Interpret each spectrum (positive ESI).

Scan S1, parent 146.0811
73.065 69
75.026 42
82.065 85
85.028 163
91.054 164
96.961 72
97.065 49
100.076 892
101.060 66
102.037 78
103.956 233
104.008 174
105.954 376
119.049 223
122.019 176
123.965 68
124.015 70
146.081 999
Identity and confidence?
Ion C6H12NO3+, likely [M+H]+ of C6H11NO3; structure open. RT 8.3 min.

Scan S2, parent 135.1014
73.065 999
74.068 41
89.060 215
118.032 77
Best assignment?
Likely 2-(2-Ethoxyethoxy)ethanol, CCOCCOCCO (C6H14O3, [M+H]+). Likely class: Organooxygen compounds. RT 8.3 min.
Candidates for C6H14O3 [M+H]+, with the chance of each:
  2-(2-Ethoxyethoxy)ethanol, CCOCCOCCO, p=80%
  not listed, p=20%
Annotated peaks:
  73.065 C4H9O+ from *CCOCC
  89.060 C4H9O2+ (C2H6O lost)

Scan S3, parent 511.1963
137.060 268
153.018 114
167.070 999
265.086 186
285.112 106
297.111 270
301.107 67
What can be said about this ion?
Ion C28H31O9+, likely [M+H]+ of C28H30O9; structure open. RT 8.3 min.
Annotated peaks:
  137.060 C8H9O2+
  153.018 C7H5O4+
  167.070 C9H11O3+
  265.086 C17H13O3+
  285.112 C17H17O4+
  297.111 C18H17O4+
  301.107 C17H17O5+

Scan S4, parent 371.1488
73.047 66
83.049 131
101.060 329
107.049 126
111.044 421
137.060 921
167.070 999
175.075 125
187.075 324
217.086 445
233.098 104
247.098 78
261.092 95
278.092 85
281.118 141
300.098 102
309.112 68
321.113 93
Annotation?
Likely Medioresil, COc1cc(C2OCC3C(c4cc(OC)c(O)c(OC)c4)OCC23)ccc1O or a close isomer (C21H24O7, [M+H-H2O]+). RT 8.2 min.
Candidates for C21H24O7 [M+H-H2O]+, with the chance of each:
  Medioresil, COc1cc(C2OCC3C(c4cc(OC)c(O)c(OC)c4)OCC23)ccc1O, p=20%
  not listed, p=80%
Annotated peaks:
  83.049 C5H7O+
  101.060 C5H9O2+
  107.049 C7H7O+
  111.044 C6H7O2+
  137.060 C8H9O2+
  167.070 C9H11O3+
  175.075 C11H11O2+ (C10H12O4 lost)
  187.075 C12H11O2+ (C9H12O4 lost)
  217.086 C13H13O3+ (C8H10O3 lost)
  281.118 C18H17O3+ (C3H6O3 lost)
  300.098 C17H16O5+•
  309.112 C19H17O4+ (C2H6O2 lost)

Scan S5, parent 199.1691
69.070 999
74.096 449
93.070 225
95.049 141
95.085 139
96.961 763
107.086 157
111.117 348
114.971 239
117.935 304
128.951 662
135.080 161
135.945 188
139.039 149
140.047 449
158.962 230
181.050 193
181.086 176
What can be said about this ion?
Ion C12H23O2+, likely [M+H]+ of C12H22O2; structure open. Some main peaks are unassigned, so the spectrum may be mixed. RT 8.0 min.

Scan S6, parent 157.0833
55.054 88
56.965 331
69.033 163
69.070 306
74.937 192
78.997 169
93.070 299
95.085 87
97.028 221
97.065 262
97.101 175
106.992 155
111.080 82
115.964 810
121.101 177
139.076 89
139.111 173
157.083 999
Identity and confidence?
Ion formula C6H14NaO3+; adduct and structure open. This ion alone may not settle the call. Some main peaks are unassigned, so the spectrum may be mixed. RT 8.1 min.

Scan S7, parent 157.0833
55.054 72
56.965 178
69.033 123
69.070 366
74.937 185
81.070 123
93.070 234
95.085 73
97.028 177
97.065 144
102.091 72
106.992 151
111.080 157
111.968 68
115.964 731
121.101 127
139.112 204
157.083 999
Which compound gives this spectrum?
Ion formula C6H14NaO3+; adduct and structure open. This ion alone may not settle the call. Some main peaks are unassigned, so the spectrum may be mixed. RT 8.2 min.

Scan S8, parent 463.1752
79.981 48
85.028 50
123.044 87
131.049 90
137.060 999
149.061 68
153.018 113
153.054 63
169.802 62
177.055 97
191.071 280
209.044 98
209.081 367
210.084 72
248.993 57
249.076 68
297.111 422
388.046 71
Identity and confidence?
Tentative composition C27H27O7+. This ion alone may not settle the call. RT 8.3 min.
Annotated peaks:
  85.028 C4H5O2+
  123.044 C7H7O2+
  131.049 C9H7O+
  137.060 C8H9O2+
  149.061 C9H9O2+
  153.018 C7H5O4+
  153.054 C8H9O3+
  177.055 C10H9O3+
  209.044 C10H9O5+
  209.081 C11H13O4+
  249.076 C13H13O5+
  297.111 C18H17O4+ (C9H10O3 lost)

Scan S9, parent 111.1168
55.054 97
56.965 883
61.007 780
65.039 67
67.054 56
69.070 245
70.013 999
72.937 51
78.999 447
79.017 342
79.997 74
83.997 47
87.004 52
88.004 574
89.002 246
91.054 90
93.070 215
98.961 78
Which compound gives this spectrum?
Tentative composition C8H15+. May be an in-source fragment. Some main peaks are unassigned, so the spectrum may be mixed. RT 8.1 min.

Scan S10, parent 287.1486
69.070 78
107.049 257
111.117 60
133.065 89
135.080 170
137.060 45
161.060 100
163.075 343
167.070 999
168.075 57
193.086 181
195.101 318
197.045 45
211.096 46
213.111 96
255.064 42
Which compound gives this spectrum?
Ion C14H23O6+, likely [M+H]+ of C14H22O6; structure open. RT 8.2 min.
Candidates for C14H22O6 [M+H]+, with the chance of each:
  COc1cc(CCCO)cc(OC)c1OC(CO)CO, p=17%
  not listed, p=83%
Annotated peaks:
  69.070 C5H9+
  107.049 C7H7O+ (C7H16O5 lost)
  111.117 C8H15+ (C6H8O6 lost)
  133.065 C9H9O+ (C5H14O5 lost)
  135.080 C9H11O+ (C5H12O5 lost)
  137.060 C8H9O2+ (C6H14O4 lost)
  167.070 C9H11O3+ (C5H12O3 lost)
  193.086 C11H13O3+ (C3H10O3 lost)
  195.101 C11H15O3+ (C3H8O3 lost)
  211.096 C11H15O4+ (C3H8O2 lost)
  213.111 C11H17O4+ (C3H6O2 lost)

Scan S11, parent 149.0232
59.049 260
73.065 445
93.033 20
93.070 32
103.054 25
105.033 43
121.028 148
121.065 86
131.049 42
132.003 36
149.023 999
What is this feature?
Tentative composition C8H5O3+. This scan alone may not settle the call. RT 8.1 min.

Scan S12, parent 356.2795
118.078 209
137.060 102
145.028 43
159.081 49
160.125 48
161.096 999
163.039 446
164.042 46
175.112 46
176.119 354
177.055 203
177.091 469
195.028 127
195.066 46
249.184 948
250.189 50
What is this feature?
Tentatively 1,4-bis(2-tert-butylperoxypropan-2-yl)benzene, CC(C)(C)OOC(C)(C)c1ccc(C(C)(C)OOC(C)(C)C)cc1 (C20H34O4, [M+NH4]+). RT 8.0 min.
Candidates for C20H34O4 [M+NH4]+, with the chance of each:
  1,4-bis(2-tert-butylperoxypropan-2-yl)benzene, CC(C)(C)OOC(C)(C)c1ccc(C(C)(C)OOC(C)(C)C)cc1, p=54%
  not listed, p=46%
Annotated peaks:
  118.078 C9H10+•
  137.060 C8H9O2+
  159.081 C11H11O+ (C9H27NO3 lost)
  161.096 C11H13O+ (C9H25NO3 lost)
  175.112 C12H15O+ (C8H23NO3 lost)
  176.119 C12H16O+•
  177.091 C11H13O2+ (C9H25NO2 lost)

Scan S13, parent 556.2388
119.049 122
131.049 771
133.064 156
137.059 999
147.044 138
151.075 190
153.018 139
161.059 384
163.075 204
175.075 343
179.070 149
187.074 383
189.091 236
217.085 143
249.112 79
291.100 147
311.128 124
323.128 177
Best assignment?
[M+NH4]+ of C26H34O12; a weak lead is COc1cc(C(OC2OC(CO)C(O)C(O)C2O)C(CO)Oc2ccc(C=CCO)cc2OC)ccc1O or something close to it. Likely class: Lignan glycosides. RT 8.1 min.
Annotated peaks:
  119.049 C8H7O+
  131.049 C9H7O+
  133.064 C9H9O+
  137.059 C8H9O2+
  147.044 C9H7O2+
  151.075 C9H11O2+
  153.018 C7H5O4+
  161.059 C10H9O2+
  163.075 C10H11O2+
  175.075 C11H11O2+
  179.070 C10H11O3+
  187.074 C12H11O2+
  189.091 C12H13O2+
  217.085 C13H13O3+
  249.112 C14H17O4+
  291.100 C19H15O3+

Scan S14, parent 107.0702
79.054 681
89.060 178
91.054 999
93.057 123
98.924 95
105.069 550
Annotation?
Ion formula C4H11O3+; adduct and structure open. Some main peaks are unassigned, so the spectrum may be mixed. RT 7.9 min.

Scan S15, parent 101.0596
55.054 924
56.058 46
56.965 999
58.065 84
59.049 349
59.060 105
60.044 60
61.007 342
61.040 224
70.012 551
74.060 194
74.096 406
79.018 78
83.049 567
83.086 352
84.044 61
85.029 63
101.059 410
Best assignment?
Ion formula C5H9O2+; adduct and structure open. May be an in-source fragment. RT 8.2 min.

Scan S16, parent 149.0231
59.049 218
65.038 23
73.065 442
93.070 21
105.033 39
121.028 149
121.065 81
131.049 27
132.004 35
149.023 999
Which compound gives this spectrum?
Tentative composition C8H5O3+. This scan alone may not settle the call. RT 8.3 min.

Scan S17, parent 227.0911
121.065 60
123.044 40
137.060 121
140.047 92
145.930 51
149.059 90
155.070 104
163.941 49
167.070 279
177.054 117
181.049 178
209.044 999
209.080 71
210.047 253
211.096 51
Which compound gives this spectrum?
Ion C11H15O5+, likely [M+H]+ of C11H14O5; structure open. Some main peaks are unassigned, so the spectrum may be mixed. RT 8.2 min.

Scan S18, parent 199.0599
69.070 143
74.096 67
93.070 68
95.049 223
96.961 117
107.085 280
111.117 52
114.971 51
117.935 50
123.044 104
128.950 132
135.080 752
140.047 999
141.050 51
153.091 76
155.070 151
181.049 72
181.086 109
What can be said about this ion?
[M+H]+ of C9H10O5; a weak lead is Syringic acid, COc1cc(C(=O)O)cc(OC)c1O or something close to it. Likely class: Benzene and substituted derivatives. RT 8.3 min.
Candidates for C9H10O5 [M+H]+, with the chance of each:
  Syringic acid, COc1cc(C(=O)O)cc(OC)c1O, p=42%
  3-Hydroxy-4,5-dimethoxybenzoic acid, COc1cc(C(=O)O)cc(O)c1OC, p=11%
  not listed, p=47%
Annotated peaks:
  69.070 C5H9+ (C4H2O5 lost)
  93.070 C7H9+ (C2H2O5 lost)
  95.049 C6H7O+ (C3H4O4 lost)
  123.044 C7H7O2+ (C2H4O3 lost)
  140.047 C7H8O3+•
  155.070 C8H11O3+ (CO2 lost)
  181.049 C9H9O4+ (H2O lost)

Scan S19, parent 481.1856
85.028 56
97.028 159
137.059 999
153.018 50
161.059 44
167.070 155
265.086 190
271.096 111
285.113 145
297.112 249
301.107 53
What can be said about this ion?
Tentative composition C27H29O8+. RT 8.0 min.
Annotated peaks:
  85.028 C4H5O2+
  97.028 C5H5O2+
  137.059 C8H9O2+
  153.018 C7H5O4+
  161.059 C10H9O2+
  167.070 C9H11O3+
  265.086 C17H13O3+
  271.096 C16H15O4+
  285.113 C17H17O4+ (C10H12O4 lost)
  297.112 C18H17O4+ (C9H12O4 lost)
  301.107 C17H17O5+ (C10H12O3 lost)

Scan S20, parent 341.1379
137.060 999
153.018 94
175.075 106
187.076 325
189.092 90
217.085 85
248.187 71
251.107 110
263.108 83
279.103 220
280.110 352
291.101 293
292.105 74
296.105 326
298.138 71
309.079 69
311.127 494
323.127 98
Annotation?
[M+H-H2O]+ of C20H22O6; a weak lead is pinoresinol, COc1cc(C2OCC3C(c4ccc(O)c(OC)c4)OCC23)ccc1O or something close to it. RT 8.0 min.
Candidates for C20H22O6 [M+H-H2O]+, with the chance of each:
  pinoresinol, COc1cc(C2OCC3C(c4ccc(O)c(OC)c4)OCC23)ccc1O, p=23%
  COc1cc(C2c3cc(O)c(OC)cc3CC3C(O)OCC23)ccc1O, p=6%
  not listed, p=71%
Annotated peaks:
  137.060 C8H9O2+
  153.018 C7H5O4+ (C13H16O lost)
  175.075 C11H11O2+ (C9H10O3 lost)
  187.076 C12H11O2+ (C8H10O3 lost)
  189.092 C12H13O2+ (C8H8O3 lost)
  217.085 C13H13O3+ (C7H8O2 lost)
  280.110 C18H16O3+•
  291.101 C19H15O3+ (CH6O2 lost)
  296.105 C18H16O4+•
  311.127 C19H19O4+ (CH2O lost)
  323.127 C20H19O4+ (H2O lost)

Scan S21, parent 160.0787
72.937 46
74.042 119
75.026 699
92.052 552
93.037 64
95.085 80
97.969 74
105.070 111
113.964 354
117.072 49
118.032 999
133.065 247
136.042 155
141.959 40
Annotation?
Neutral losses: C3H6 to 118.032. By mass alone: 95.085 C7H11+. Candidate ion formulas, none certain: C7H14NOS+ 0.46. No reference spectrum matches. RT 8.1 min.

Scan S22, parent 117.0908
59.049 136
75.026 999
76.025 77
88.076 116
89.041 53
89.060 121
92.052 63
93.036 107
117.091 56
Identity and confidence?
Ion formula C6H13O2+; adduct and structure open. This scan alone may not settle the call. Some main peaks are unassigned, so the spectrum may be mixed. RT 8.1 min.

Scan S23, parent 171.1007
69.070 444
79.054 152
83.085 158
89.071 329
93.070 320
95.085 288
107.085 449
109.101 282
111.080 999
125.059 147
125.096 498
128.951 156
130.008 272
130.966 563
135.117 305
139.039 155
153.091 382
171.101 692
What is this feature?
Ion C9H15O3+, likely [M+H]+ of C9H14O3; structure open. RT 8.2 min.
Annotated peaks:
  69.070 C5H9+ (C4H6O3 lost)
  79.054 C6H7+ (C3H8O3 lost)
  83.085 C6H11+ (C3H4O3 lost)
  93.070 C7H9+ (C2H6O3 lost)
  95.085 C7H11+ (C2H4O3 lost)
  107.085 C8H11+ (CH2O2 + H2O lost)
  109.101 C8H13+ (CH2O3 lost)
  111.080 C7H11O+ (C2H4O2 lost)
  125.059 C7H9O2+ (C2H6O lost)
  125.096 C8H13O+ (CH2O2 lost)
  153.091 C9H13O2+ (H2O lost)
  171.101 C9H15O3+ (precursor)

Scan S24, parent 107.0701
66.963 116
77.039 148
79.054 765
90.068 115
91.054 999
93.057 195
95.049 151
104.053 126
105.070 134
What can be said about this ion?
Ion formula C4H11O3+; adduct and structure open. Some main peaks are unassigned, so the spectrum may be mixed. RT 8.1 min.

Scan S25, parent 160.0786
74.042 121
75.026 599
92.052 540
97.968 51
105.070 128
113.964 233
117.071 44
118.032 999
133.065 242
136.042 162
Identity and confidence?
Tentative composition C7H14NOS+. RT 8.2 min.
Annotated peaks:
  75.026 C3H7S+ (C4H7NO lost)
  92.052 C3H10NS+ (C4H4O lost)
  118.032 C4H8NOS+ (C3H6 lost)

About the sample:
The study covers: Bacteria, Fungi
Mass spectrometer: Q Exactive Plus
Preparation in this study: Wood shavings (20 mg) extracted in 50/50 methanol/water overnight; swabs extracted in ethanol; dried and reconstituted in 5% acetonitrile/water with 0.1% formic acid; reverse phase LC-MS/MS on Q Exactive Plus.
Method: reverse phase LC-MS/MS, Q Exactive Plus
Material: wood shavings extract
Data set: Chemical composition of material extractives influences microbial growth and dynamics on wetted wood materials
Keywords: metabolomics, built environment, wood
Repository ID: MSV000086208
